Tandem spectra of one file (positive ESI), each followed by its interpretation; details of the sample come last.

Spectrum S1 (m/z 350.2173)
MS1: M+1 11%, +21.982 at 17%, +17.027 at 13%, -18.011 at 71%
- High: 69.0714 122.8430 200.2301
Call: Tentative composition C16H32NO7+. This ion alone may not settle the call. Much of the strong signal is not assigned to this ion. Eluted at 16.7 min. Collision energy 30.

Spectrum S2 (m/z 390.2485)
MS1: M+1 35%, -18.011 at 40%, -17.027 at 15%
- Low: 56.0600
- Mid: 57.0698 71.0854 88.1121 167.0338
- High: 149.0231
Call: Small ions: 88.1121 C5H14N+, 71.0854 C5H11+, 57.0698 C4H9+. Eluted at 16.7 min. Collision energy 30.

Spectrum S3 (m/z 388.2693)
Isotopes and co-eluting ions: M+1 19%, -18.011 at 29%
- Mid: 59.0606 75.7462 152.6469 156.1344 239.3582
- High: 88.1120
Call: Tentative composition C20H38NO6+. This ion alone may not settle the call. Eluted at 16.7 min. Collision energy 30.
Peak formulas, by exact mass: 88.1120: C5H14N+

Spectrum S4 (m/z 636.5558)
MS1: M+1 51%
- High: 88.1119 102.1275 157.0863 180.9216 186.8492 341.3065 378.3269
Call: Tentative composition C39H74NO5+. Eluted at 16.7 min. Collision energy 30.
Peak formulas, by exact mass: 157.0863: C8H13O3+ | 341.3065: C24H39N+•

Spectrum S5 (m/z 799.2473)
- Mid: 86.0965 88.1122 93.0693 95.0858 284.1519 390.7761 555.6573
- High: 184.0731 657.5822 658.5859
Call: Small ions: 95.0858 C7H11+, 93.0693 C7H9+, 88.1122 C5H14N+, 86.0965 C5H12N+. The spectrum may be mixed. Eluted at 16.7 min. Collision energy 30.

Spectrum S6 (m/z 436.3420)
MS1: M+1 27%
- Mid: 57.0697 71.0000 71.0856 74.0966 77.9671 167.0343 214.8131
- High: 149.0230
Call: Likely formula C26H42O4 ([M+NH4]+, ion C26H46NO4+). Class: Benzene and substituted derivatives. Eluted at 16.7 min. Collision energy 30.
Candidates for C26H42O4 [M+NH4]+, with the chance of each: Dinonyl phthalate, CCCCCCCCCOC(=O)c1ccccc1C(=O)OCCCCCCCCC (0.11) | Octyl decyl phthalate, CCCCCCCCCCOC(=O)c1ccccc1C(=O)OCCCCCCCC (0.05) | 1-O-heptyl 2-O-undecyl benzene-1,2-dicarboxylate, CCCCCCCCCCCOC(=O)c1ccccc1C(=O)OCCCCCCC (0.04) | bis(2-ethylheptyl) benzene-1,2-dicarboxylate, CCCCCC(CC)COC(=O)c1ccccc1C(=O)OCC(CC)CCCCC (0.03) | something else (0.77)
Peak formulas, by exact mass: 57.0697: C4H9+ | 71.0856: C5H11+ | 149.0230: C8H5O3+ | 167.0343: C8H7O4+

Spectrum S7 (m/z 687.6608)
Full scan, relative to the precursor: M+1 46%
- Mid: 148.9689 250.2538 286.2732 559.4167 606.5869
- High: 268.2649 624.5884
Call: Tentative composition C41H87N2O5+. Eluted at 16.7 min. Collision energy 30.

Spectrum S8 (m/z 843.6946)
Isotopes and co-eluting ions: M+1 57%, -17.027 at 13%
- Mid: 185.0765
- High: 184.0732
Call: A weak lead: PC O-40:3, C48H92NO7P, [M+NH4]+. Eluted at 16.7 min. Collision energy 30.
Peak formulas, by exact mass: 184.0732: C5H15NO4P+

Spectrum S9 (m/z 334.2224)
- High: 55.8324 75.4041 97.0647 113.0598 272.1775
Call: Composition C16H32NO6+; not identified further. The spectrum may be mixed. Eluted at 16.7 min. Collision energy 30.
Peak formulas, by exact mass: 97.0647: C6H9O+ | 113.0598: C6H9O2+

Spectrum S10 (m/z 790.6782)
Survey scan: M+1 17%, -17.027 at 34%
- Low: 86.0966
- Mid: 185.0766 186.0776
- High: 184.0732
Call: Tentative composition C44H93N3O6P+. This ion alone may not settle the call. Eluted at 16.7 min. Collision energy 30.
Peak formulas, by exact mass: 86.0966: C5H12N+ | 184.0732: C5H15NO4P+

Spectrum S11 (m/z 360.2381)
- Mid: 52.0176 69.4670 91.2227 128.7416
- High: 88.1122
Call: Tentative composition C18H34NO6+. This scan alone may not settle the call. The spectrum may be mixed. Eluted at 16.7 min. Collision energy 30.
Peak formulas, by exact mass: 52.0176: C3H2N+ | 88.1122: C5H14N+

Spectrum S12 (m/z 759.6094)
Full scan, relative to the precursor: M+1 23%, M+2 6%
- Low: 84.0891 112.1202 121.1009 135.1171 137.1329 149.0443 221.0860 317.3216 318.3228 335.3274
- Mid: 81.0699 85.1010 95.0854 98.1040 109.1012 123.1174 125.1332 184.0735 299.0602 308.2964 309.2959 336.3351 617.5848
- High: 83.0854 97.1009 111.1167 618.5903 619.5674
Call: Tentative composition C43H85NO7P+. The selected precursor is its M+1 isotope peak. Eluted at 16.7 min. Collision energy 30.

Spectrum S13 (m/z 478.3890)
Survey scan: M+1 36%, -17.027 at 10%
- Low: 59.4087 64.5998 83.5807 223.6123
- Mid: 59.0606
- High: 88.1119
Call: Composition C29H52NO4+; not identified further. Eluted at 16.7 min. Collision energy 30.
Peak formulas, by exact mass: 88.1119: C5H14N+

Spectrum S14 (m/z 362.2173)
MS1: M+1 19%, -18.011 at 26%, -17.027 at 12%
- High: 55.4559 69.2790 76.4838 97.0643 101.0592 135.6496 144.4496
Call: Tentative composition C17H32NO7+. This scan alone may not settle the call. Much of the strong signal is not assigned to this ion. Eluted at 16.7 min. Collision energy 30.

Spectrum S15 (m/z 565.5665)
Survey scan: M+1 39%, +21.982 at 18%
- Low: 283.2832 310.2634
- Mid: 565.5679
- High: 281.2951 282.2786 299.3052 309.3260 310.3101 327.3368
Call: [M+H]+ of C36H72N2O2; probably N-[2-(hexadecanoylamino)ethyl]octadecanamide, CCCCCCCCCCCCCCCCCC(=O)NCCNC(=O)CCCCCCCCCCCCCCC or a near isomer. Class: Fatty Acyls. Eluted at 16.7 min. Collision energy 30.
Candidates for C36H72N2O2 [M+H]+, with the chance of each: N-[2-(hexadecanoylamino)ethyl]octadecanamide, CCCCCCCCCCCCCCCCCC(=O)NCCNC(=O)CCCCCCCCCCCCCCC (0.73) | something else (0.27)
Peak formulas, by exact mass: 281.2951: C18H37N2+ | 282.2786: C18H36NO+ | 299.3052: C18H39N2O+ | 309.3260: C20H41N2+ | 310.3101: C20H40NO+ | 327.3368: C20H43N2O+ | 565.5679: C36H73N2O2+ precursor

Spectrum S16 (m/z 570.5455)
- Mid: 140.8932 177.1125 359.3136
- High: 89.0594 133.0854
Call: Tentative composition C35H72NO4+. This scan alone may not settle the call. The spectrum may be mixed. Eluted at 16.7 min. Collision energy 30.

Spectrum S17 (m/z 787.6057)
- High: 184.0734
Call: Composition C44H85NO8P+; not identified further. Class: Glycerophospholipids. The selected precursor is its M+1 isotope peak. The spectrum may be mixed. Eluted at 16.7 min. Collision energy 30.

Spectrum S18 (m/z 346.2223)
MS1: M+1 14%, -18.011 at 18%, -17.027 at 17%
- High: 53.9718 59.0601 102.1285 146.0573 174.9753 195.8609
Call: Tentative composition C17H32NO6+. This scan alone may not settle the call. Much of the strong signal is not assigned to this ion. Eluted at 16.7 min. Collision energy 30.

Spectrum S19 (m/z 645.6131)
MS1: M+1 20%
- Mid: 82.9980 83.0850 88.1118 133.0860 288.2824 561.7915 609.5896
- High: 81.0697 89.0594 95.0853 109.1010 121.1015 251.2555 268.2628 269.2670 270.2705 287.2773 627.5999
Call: Small ions: 133.0860 C6H13O3+, 109.1010 C8H13+, 95.0853 C7H11+, 89.0594 C4H9O2+, 88.1118 C5H14N+, 83.0850 C6H11+, 81.0697 C6H9+. Eluted at 16.7 min. Collision energy 30.

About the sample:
Sample origin: Caenorhabditis elegans
Mass spectrometer: Thermo Orbitrap ID-X Tribrid
Time: day 1 adult
Genotype: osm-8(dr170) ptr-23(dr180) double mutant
Medium: NGM plates with OP50, 51 mM NaCl
Material: whole worms (day 1 adults)
Method: positive mode lipidomics, C18
This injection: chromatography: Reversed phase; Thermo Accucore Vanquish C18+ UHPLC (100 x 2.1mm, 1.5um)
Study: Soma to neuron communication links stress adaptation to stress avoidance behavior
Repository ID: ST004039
